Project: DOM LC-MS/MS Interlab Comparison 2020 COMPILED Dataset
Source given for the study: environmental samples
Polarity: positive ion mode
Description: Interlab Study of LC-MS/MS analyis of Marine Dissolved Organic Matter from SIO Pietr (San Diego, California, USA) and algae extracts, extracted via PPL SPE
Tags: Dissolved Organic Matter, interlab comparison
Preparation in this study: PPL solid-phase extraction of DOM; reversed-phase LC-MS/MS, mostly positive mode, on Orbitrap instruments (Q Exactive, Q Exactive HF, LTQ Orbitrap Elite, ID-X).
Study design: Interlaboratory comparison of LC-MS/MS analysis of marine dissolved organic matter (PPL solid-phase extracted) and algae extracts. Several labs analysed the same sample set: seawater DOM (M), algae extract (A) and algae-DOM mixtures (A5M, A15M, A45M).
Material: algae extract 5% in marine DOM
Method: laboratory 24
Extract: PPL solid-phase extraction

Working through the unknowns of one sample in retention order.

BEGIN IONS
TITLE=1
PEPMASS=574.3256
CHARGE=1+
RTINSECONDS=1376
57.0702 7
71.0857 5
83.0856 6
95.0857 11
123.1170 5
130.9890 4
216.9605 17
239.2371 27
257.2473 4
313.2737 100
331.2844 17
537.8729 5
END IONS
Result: A weak lead: SQMG 16:0, C25H48O11S, [M+NH4]+. (p = 0.57).
Assigned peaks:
  57.0702 = C4H9+
  71.0857 = C5H11+
  83.0856 = C6H11+
  95.0857 = C7H11+
  123.1170 = C9H15+
  239.2371 = C16H31O+
  257.2473 = C16H33O2+
  313.2737 = C19H37O3+
  331.2844 = C19H39O4+

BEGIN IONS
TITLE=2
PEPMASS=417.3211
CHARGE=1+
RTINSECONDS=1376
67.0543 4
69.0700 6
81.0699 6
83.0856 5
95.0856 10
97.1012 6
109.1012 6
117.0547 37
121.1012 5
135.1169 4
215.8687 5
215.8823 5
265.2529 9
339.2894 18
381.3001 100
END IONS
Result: Best ion formula, uncertain: C23H45O6+.
Assigned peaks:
  67.0543 = C5H7+
  69.0700 = C5H9+
  81.0699 = C6H9+
  83.0856 = C6H11+
  95.0856 = C7H11+
  97.1012 = C7H13+
  109.1012 = C8H13+
  117.0547 = C5H9O3+
  121.1012 = C9H13+
  135.1169 = C10H15+
  265.2529 = C18H33O+
  339.2894 = C21H39O3+
  381.3001 = C23H41O4+

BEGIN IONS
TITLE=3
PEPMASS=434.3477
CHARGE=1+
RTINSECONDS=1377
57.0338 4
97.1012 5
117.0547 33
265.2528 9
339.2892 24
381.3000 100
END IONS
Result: Best ion formula, uncertain: C23H48NO6+.
Assigned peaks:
  57.0338 = C3H5O+
  97.1012 = C7H13+
  117.0547 = C5H9O3+
  339.2892 = C21H39O3+
  381.3000 = C23H41O4+

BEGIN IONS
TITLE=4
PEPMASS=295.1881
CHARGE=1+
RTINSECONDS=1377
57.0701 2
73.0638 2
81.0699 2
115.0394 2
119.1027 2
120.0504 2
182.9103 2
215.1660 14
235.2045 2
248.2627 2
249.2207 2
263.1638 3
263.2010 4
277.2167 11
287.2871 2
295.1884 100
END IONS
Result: The ion is C15H28NaO4+. Another ion of the same compound would help confirm this.

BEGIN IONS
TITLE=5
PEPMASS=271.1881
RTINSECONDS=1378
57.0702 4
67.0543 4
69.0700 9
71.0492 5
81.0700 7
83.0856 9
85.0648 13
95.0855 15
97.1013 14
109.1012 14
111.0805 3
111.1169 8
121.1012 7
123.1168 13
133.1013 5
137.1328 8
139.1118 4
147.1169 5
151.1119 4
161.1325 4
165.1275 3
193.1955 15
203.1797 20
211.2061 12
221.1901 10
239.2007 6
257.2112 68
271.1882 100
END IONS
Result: Fragments with one fitting formula: 71.0492 C4H7O+, 69.0700 C5H9+, 67.0543 C5H7+, 57.0702 C4H9+. Formula: undetermined. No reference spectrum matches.

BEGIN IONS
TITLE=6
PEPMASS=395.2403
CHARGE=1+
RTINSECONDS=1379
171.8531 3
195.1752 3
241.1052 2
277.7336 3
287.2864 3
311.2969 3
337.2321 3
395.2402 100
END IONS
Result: The ion is C20H36NaO6+. Another ion of the same compound would help confirm this.

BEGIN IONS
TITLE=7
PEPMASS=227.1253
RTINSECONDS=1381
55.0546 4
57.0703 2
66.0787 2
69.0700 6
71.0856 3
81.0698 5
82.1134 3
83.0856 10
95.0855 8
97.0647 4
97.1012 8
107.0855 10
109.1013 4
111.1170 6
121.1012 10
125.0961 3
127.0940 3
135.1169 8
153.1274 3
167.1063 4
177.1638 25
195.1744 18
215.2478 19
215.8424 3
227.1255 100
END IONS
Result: Ion C10H20NaO4+, likely [M+Na]+ of C10H20O4; structure open. (p = 0.85).
Assigned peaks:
  55.0546 = C4H7+
  57.0703 = C4H9+
  69.0700 = C5H9+
  71.0856 = C5H11+
  81.0698 = C6H9+
  83.0856 = C6H11+
  95.0855 = C7H11+
  97.0647 = C6H9O+
  97.1012 = C7H13+
  107.0855 = C8H11+
  109.1013 = C8H13+
  111.1170 = C8H15+
  121.1012 = C9H13+
  125.0961 = C8H13O+
  135.1169 = C10H15+
  153.1274 = C10H17O+
  167.1063 = C10H15O2+
  227.1255 = C10H20NaO4+ (precursor)

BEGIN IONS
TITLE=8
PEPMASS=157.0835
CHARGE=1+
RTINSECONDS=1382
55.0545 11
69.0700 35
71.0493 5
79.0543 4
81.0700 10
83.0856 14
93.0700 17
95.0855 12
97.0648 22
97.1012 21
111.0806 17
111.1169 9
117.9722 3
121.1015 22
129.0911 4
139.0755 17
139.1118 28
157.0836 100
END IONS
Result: Ion C6H14NaO3+, likely [M+Na]+ of C6H14O3; structure open.

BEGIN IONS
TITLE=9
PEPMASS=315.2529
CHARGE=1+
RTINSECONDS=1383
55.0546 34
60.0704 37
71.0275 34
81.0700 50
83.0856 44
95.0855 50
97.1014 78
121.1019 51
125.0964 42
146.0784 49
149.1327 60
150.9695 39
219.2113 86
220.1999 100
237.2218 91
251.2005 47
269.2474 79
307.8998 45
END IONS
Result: Ion C18H35O4+, likely [M+H]+ of C18H34O4; structure open. (p = 0.96).
Assigned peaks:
  55.0546 = C4H7+
  81.0700 = C6H9+
  83.0856 = C6H11+
  95.0855 = C7H11+
  97.1014 = C7H13+
  121.1019 = C9H13+
  125.0964 = C8H13O+
  149.1327 = C11H17+
  219.2113 = C16H27+
  237.2218 = C16H29O+
  251.2005 = C16H27O2+
  269.2474 = C17H33O2+

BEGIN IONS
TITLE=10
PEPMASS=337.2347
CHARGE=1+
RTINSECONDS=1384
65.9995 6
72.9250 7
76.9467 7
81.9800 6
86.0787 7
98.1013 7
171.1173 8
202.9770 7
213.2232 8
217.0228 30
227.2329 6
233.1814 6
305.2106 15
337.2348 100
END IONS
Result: The ion is C18H34NaO4+. Another ion of the same compound would help confirm this.

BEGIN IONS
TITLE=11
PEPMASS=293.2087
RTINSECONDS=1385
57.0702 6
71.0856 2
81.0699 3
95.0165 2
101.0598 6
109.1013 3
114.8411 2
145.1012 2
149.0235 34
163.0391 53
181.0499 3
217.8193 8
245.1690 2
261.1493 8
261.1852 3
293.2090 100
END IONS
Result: Fragments with one fitting formula: 101.0598 C5H9O2+, 81.0699 C6H9+, 57.0702 C4H9+. Formula: undetermined. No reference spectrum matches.

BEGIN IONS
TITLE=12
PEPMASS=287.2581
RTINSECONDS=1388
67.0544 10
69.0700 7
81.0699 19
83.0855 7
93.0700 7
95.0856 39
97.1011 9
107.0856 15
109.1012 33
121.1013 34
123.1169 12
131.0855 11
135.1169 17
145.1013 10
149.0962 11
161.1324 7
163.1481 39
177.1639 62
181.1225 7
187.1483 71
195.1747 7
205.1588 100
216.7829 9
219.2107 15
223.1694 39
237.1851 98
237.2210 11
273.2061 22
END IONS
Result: Ion C17H35O3+, likely [M+H]+ of C17H34O3; structure open. Some main peaks are unassigned, so the spectrum may be mixed.

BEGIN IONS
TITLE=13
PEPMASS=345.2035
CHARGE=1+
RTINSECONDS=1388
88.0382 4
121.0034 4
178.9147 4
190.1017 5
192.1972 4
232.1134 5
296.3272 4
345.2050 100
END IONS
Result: Best ion formula, uncertain: C19H30NaO4+. Another ion of the same compound would help confirm this.

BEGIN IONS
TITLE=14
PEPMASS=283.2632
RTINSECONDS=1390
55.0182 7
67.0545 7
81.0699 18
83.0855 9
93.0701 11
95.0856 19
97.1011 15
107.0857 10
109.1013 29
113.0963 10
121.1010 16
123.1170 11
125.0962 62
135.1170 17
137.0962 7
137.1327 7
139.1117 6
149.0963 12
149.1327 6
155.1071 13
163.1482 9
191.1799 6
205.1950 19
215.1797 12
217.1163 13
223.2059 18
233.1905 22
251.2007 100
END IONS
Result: Ion C18H35O2+, likely [M+H]+ of C18H34O2; structure open. (p = 0.84).
Assigned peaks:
  55.0182 = C3H3O+
  67.0545 = C5H7+
  81.0699 = C6H9+
  83.0855 = C6H11+
  93.0701 = C7H9+
  95.0856 = C7H11+
  97.1011 = C7H13+
  107.0857 = C8H11+
  109.1013 = C8H13+
  113.0963 = C7H13O+
  121.1010 = C9H13+
  123.1170 = C9H15+
  125.0962 = C8H13O+
  135.1170 = C10H15+
  137.0962 = C9H13O+
  137.1327 = C10H17+
  139.1117 = C9H15O+
  149.1327 = C11H17+
  155.1071 = C9H15O2+
  205.1950 = C15H25+
  223.2059 = C15H27O+

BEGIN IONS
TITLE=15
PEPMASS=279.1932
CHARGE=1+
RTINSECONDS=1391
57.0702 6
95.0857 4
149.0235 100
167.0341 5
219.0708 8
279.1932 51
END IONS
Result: The ion is C15H28NaO3+. Another ion of the same compound would help confirm this.

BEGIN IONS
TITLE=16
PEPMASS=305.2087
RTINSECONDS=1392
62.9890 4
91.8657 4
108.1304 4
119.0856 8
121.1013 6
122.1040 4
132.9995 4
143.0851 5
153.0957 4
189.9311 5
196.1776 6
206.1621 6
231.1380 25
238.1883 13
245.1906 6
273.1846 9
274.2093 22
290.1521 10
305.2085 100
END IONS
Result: The ion is C17H30NaO3+. Another ion of the same compound would help confirm this.

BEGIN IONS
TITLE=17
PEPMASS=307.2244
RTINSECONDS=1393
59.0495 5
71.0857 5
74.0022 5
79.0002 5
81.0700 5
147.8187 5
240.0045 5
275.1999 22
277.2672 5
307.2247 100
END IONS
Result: Fragments with one fitting formula: 81.0700 C6H9+, 71.0857 C5H11+, 59.0495 C3H7O+. Formula: undetermined. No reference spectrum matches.

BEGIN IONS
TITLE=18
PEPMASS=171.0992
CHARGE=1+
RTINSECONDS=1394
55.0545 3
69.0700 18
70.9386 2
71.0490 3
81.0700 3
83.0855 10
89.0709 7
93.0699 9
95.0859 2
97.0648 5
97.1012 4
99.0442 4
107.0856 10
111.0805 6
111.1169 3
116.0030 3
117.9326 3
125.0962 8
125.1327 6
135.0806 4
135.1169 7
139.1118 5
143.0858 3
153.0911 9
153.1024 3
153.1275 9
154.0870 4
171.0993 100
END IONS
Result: Fragments with one fitting formula: 99.0442 C5H7O2+, 97.0648 C6H9O+. Formula: undetermined. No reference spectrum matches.

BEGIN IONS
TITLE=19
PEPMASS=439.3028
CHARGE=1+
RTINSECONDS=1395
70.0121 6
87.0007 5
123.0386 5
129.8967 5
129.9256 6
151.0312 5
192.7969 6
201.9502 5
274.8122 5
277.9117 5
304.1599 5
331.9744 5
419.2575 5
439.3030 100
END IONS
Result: The ion is C23H44NaO6+. Another ion of the same compound would help confirm this.
